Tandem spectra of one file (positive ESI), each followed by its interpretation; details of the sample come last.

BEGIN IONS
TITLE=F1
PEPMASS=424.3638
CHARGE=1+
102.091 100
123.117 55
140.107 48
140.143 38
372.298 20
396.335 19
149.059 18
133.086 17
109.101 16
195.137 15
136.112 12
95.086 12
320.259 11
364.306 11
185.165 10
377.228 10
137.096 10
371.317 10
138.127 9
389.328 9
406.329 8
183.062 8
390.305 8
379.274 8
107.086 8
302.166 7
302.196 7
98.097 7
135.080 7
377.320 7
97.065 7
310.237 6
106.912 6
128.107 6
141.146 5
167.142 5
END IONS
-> Mass differences fit C2H4 to 396.335. Small ions: 140.143 C9H18N+, 138.127 C9H16N+, 136.112 C9H14N+, 128.107 C7H14NO+, 123.117 C9H15+, 109.101 C8H13+, 107.086 C8H11+, 98.097 C6H12N+, 95.086 C7H11+. Observed at 12.3 min.

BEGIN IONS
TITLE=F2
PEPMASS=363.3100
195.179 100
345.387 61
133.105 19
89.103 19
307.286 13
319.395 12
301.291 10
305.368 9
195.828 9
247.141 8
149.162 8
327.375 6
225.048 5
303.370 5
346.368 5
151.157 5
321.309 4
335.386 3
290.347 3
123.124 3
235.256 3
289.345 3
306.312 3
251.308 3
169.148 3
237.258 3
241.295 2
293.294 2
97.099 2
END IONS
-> Ion formula C20H43O5+; adduct and structure open. This scan alone may not settle the call. Some main peaks are unassigned, so the spectrum may be mixed. Observed at 12.4 min.

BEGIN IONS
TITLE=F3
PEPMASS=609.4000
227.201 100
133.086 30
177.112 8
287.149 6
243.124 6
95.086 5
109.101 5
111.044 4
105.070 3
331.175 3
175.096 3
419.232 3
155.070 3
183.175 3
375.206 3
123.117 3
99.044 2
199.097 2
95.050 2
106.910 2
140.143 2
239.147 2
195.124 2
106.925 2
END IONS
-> Tentative formulas, best first: C34H57O9+ 0.43. Observed at 12.4 min.

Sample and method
Organism or sample type: Homo sapiens
Instrument: LTQ Orbitrap Velos
Treatment: icMERS-CoV infection
Time: 12 h
Material: primary human airway epithelial cells
Method: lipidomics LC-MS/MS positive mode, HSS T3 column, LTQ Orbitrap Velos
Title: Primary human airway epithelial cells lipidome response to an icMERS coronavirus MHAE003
